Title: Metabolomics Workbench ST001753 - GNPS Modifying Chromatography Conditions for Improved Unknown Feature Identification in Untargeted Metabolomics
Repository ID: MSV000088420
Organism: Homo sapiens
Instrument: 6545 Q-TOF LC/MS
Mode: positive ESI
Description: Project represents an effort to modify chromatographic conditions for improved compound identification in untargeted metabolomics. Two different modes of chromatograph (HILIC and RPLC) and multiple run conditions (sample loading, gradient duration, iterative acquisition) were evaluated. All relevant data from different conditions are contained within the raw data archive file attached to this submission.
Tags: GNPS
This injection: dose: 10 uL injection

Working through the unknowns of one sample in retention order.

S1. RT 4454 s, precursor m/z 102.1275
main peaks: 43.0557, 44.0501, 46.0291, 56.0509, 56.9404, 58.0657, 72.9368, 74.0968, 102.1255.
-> Ion formula C6H16N+; adduct and structure open. Likely class: Organonitrogen compounds. A better scan would help confirm this.
Fragment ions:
- 74.0968 C4H12N+ (C2H4 lost)
- 58.0657 C3H8N+ (C3H8 lost)
- 44.0501 C2H6N+ (C4H10 lost)

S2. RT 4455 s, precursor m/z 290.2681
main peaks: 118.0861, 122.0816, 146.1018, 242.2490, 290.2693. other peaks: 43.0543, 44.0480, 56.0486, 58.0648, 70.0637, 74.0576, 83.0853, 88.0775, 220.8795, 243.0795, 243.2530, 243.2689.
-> Best ion formula, uncertain: C16H36NO3+.
Fragment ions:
- 290.2693 C16H36NO3+ precursor
- 242.2490 C15H32NO+ (CH4O2 lost)
- 122.0816 C4H12NO3+ (C12H24 lost)
- 118.0861 C5H12NO2+ (C11H24O lost)
- 83.0853 C6H11+
- 58.0648 C3H8N+
- 56.0486 C3H6N+

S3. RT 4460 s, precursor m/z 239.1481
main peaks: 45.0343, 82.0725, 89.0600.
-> Tentatively pentaethylene glycol, OCCOCCOCCOCCOCCO (C10H22O6, [M+H]+). Likely class: Organooxygen compounds. A better scan would help confirm this.
Fragment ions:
- 89.0600 C4H9O2+ (C6H14O4 lost)
- 45.0343 C2H5O+ (C8H18O5 lost)
Possible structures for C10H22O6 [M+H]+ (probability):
- pentaethylene glycol, OCCOCCOCCOCCOCCO: 61%
- not listed: 39%

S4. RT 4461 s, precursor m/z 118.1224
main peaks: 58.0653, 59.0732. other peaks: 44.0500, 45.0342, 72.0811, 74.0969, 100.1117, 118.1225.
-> Likely N,N-Diethylethanolamine, CCN(CC)CCO (C6H15NO, [M+H]+).
Fragment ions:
- 118.1225 C6H16NO+ precursor
- 100.1117 C6H14N+ (H2O lost)
- 72.0811 C4H10N+ (C2H6O lost)
- 58.0653 C3H8N+ (C3H8O lost)
- 45.0342 C2H5O+ (C4H11N lost)
- 44.0500 C2H6N+ (C4H10O lost)
Possible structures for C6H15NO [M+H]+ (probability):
- N,N-Diethylethanolamine, CCN(CC)CCO: 85%
- not listed: 15%

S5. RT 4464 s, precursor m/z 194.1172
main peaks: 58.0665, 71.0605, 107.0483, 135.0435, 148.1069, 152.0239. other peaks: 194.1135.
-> Best ion formula, uncertain: C11H16NO2+. The call may need more than this one scan.
Fragment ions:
- 135.0435 C8H7O2+ (C3H9N lost)
- 107.0483 C7H7O+ (C4H9NO lost)

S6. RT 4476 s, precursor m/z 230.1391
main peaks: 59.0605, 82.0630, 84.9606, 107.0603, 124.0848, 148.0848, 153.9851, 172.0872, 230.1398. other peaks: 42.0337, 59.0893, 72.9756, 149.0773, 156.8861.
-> Ion formula C12H16N5+; adduct and structure open. A better scan would help confirm this.

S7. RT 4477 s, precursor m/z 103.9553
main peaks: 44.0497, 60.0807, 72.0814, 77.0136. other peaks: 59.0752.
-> Not annotated.

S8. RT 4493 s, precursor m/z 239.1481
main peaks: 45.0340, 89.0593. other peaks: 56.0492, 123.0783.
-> Tentatively pentaethylene glycol, OCCOCCOCCOCCOCCO (C10H22O6, [M+H]+).
Fragment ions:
- 89.0593 C4H9O2+ (C6H14O4 lost)
- 45.0340 C2H5O+ (C8H18O5 lost)
Possible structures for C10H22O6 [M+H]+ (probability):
- pentaethylene glycol, OCCOCCOCCOCCOCCO: 51%
- not listed: 49%

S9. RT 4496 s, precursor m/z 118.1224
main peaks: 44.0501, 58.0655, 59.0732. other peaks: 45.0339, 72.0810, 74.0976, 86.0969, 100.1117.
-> Likely N,N-Diethylethanolamine, CCN(CC)CCO (C6H15NO, [M+H]+).
Fragment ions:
- 100.1117 C6H14N+ (H2O lost)
- 86.0969 C5H12N+ (CH4O lost)
- 72.0810 C4H10N+ (C2H6O lost)
- 58.0655 C3H8N+ (C3H8O lost)
- 45.0339 C2H5O+ (C4H11N lost)
- 44.0501 C2H6N+ (C4H10O lost)
Possible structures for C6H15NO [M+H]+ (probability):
- N,N-Diethylethanolamine, CCN(CC)CCO: 80%
- not listed: 20%

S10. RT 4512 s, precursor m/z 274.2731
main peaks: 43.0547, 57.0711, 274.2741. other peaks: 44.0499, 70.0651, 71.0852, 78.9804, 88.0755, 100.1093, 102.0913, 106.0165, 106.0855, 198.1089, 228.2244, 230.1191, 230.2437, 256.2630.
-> Ion formula C16H36NO2+; adduct and structure open.
Fragment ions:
- 274.2741 C16H36NO2+ precursor
- 256.2630 C16H34NO+ (H2O lost)
- 71.0852 C5H11+
- 43.0547 C3H7+

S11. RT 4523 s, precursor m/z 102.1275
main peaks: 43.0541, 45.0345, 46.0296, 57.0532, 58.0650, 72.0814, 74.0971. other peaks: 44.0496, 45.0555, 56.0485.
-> Likely formula C6H15N ([M+H]+, ion C6H16N+). Likely class: Organonitrogen compounds.
Fragment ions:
- 74.0971 C4H12N+ (C2H4 lost)
- 72.0814 C4H10N+ (C2H6 lost)
- 58.0650 C3H8N+ (C3H8 lost)
- 44.0496 C2H6N+ (C4H10 lost)
- 43.0541 C3H7+ (C3H9N lost)
Possible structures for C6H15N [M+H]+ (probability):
- Triethylamine, CCN(CC)CC: 42%
- not listed: 58%

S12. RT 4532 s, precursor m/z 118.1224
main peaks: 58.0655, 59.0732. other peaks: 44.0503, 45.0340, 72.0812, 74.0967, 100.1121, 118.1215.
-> Likely N,N-Diethylethanolamine, CCN(CC)CCO (C6H15NO, [M+H]+). Likely class: Organonitrogen compounds.
Fragment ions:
- 118.1215 C6H16NO+ precursor
- 100.1121 C6H14N+ (H2O lost)
- 74.0967 C4H12N+ (C2H4O lost)
- 72.0812 C4H10N+ (C2H6O lost)
- 58.0655 C3H8N+ (C3H8O lost)
- 45.0340 C2H5O+ (C4H11N lost)
- 44.0503 C2H6N+ (C4H10O lost)
Possible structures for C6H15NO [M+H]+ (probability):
- N,N-Diethylethanolamine, CCN(CC)CCO: 80%
- not listed: 20%

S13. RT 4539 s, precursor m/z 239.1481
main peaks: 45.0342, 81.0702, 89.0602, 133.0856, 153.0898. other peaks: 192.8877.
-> Likely pentaethylene glycol, OCCOCCOCCOCCOCCO or a close isomer (C10H22O6, [M+H]+). Likely class: Organooxygen compounds.
Fragment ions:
- 153.0898 C9H13O2+ (CH10O4 lost)
- 133.0856 C6H13O3+ (C4H10O3 lost)
- 89.0602 C4H9O2+ (C6H14O4 lost)
- 81.0702 C6H9+ (C4H14O6 lost)
- 45.0342 C2H5O+ (C8H18O5 lost)
Possible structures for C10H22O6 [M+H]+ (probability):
- pentaethylene glycol, OCCOCCOCCOCCOCCO: 32%
- not listed: 68%

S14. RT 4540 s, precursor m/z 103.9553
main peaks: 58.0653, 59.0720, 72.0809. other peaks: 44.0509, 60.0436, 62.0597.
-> Unknown.

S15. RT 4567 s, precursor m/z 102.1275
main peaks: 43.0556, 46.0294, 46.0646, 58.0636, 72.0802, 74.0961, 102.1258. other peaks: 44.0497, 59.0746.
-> Ion formula C6H16N+; adduct and structure open. A better scan would help confirm this.

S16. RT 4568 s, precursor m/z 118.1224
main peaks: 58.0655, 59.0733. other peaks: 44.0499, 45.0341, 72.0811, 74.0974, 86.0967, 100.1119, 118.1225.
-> Likely N,N-Diethylethanolamine, CCN(CC)CCO (C6H15NO, [M+H]+). Likely class: Organonitrogen compounds.
Fragment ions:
- 118.1225 C6H16NO+ precursor
- 100.1119 C6H14N+ (H2O lost)
- 86.0967 C5H12N+ (CH4O lost)
- 74.0974 C4H12N+ (C2H4O lost)
- 72.0811 C4H10N+ (C2H6O lost)
- 58.0655 C3H8N+ (C3H8O lost)
- 45.0341 C2H5O+ (C4H11N lost)
- 44.0499 C2H6N+ (C4H10O lost)
Possible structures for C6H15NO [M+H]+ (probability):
- N,N-Diethylethanolamine, CCN(CC)CCO: 79%
- not listed: 21%

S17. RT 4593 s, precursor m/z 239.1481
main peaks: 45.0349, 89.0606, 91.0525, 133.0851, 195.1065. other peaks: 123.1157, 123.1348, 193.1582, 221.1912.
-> Ion formula C10H23O6+; adduct and structure open. A better scan would help confirm this.

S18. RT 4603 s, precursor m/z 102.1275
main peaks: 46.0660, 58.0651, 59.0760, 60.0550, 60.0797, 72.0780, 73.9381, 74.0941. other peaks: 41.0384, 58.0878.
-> Likely formula C6H15N ([M+H]+, ion C6H16N+). Likely class: Organonitrogen compounds. A better scan would help confirm this.
Fragment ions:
- 60.0797 C3H10N+ (C3H6 lost)
- 58.0651 C3H8N+ (C3H8 lost)
- 46.0660 C2H8N+ (C4H8 lost)
- 41.0384 C3H5+ (C3H11N lost)
Possible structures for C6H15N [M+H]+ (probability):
- hexylamine, CCCCCCN: 14%
- Dipropylamine, CCCNCCC: 4%
- not listed: 82%

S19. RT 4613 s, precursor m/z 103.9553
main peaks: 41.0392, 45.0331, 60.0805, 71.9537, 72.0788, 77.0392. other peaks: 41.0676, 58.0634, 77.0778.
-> Unassigned.

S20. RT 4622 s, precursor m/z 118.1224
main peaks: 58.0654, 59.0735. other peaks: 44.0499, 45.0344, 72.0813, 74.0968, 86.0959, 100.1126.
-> Likely N,N-Diethylethanolamine, CCN(CC)CCO (C6H15NO, [M+H]+). Likely class: Organonitrogen compounds.
Fragment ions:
- 100.1126 C6H14N+ (H2O lost)
- 72.0813 C4H10N+ (C2H6O lost)
- 58.0654 C3H8N+ (C3H8O lost)
- 44.0499 C2H6N+ (C4H10O lost)
Possible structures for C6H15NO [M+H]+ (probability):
- N,N-Diethylethanolamine, CCN(CC)CCO: 80%
- not listed: 20%

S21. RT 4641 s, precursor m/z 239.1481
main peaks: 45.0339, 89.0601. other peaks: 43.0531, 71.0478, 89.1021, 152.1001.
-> Likely formula C10H22O6 ([M+H]+, ion C10H23O6+).
Fragment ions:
- 89.0601 C4H9O2+ (C6H14O4 lost)
- 45.0339 C2H5O+ (C8H18O5 lost)
- 43.0531 C3H7+ (C7H16O6 lost)
Possible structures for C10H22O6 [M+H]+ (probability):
- pentaethylene glycol, OCCOCCOCCOCCOCCO: 28%
- not listed: 72%

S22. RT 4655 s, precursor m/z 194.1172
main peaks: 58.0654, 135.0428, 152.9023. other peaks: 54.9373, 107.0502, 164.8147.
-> Tentatively (4-carboxyphenyl)methyl-trimethylazanium, C[N+](C)(C)Cc1ccc(C(=O)O)cc1 (C11H16NO2, [M]+).
Fragment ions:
- 135.0428 C8H7O2+ (C3H9N lost)
- 58.0654 C3H8N+ (C8H8O2 lost)
Possible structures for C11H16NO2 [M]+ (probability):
- (4-carboxyphenyl)methyl-trimethylazanium, C[N+](C)(C)Cc1ccc(C(=O)O)cc1: 57%
- (3-carboxyphenyl)methyl-trimethylazanium, C[N+](C)(C)Cc1cccc(C(=O)O)c1: 6%
- not listed: 37%

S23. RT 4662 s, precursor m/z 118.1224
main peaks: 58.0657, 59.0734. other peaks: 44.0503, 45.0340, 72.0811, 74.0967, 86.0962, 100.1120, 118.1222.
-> Likely N,N-Diethylethanolamine, CCN(CC)CCO (C6H15NO, [M+H]+). Likely class: Organonitrogen compounds.
Fragment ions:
- 118.1222 C6H16NO+ precursor
- 74.0967 C4H12N+ (C2H4O lost)
- 72.0811 C4H10N+ (C2H6O lost)
- 58.0657 C3H8N+ (C3H8O lost)
- 45.0340 C2H5O+ (C4H11N lost)
- 44.0503 C2H6N+ (C4H10O lost)
Possible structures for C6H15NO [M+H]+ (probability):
- N,N-Diethylethanolamine, CCN(CC)CCO: 79%
- not listed: 21%

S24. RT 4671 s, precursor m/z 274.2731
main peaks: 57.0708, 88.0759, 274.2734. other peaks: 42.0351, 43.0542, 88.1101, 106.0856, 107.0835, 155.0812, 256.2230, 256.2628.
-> Tentatively Lauryldiethanolamine, CCCCCCCCCCCCN(CCO)CCO or a related isomer (C16H35NO2, [M+H]+).
Fragment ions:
- 274.2734 C16H36NO2+ precursor
- 256.2628 C16H34NO+ (H2O lost)
- 106.0856 C4H12NO2+ (C12H24 lost)
- 88.0759 C4H10NO+ (C12H26O lost)
- 57.0708 C4H9+
- 43.0542 C3H7+
Possible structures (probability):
- Lauryldiethanolamine, CCCCCCCCCCCCN(CCO)CCO as [M+H]+: 53%
- Palmitic acid, CCCCCCCCCCCCCCCC(=O)O as [M+NH4]+: 14%
- not listed: 33%

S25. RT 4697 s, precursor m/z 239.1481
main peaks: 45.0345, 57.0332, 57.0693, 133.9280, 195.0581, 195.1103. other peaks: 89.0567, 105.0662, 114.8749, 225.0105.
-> Best ion formula, uncertain: C10H23O6+.
Fragment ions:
- 57.0693 C4H9+ (C6H14O6 lost)
- 57.0332 C3H5O+ (C7H18O5 lost)
- 45.0345 C2H5O+ (C8H18O5 lost)
Possible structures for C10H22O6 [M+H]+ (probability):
- pentaethylene glycol, OCCOCCOCCOCCOCCO: 12%
- not listed: 88%
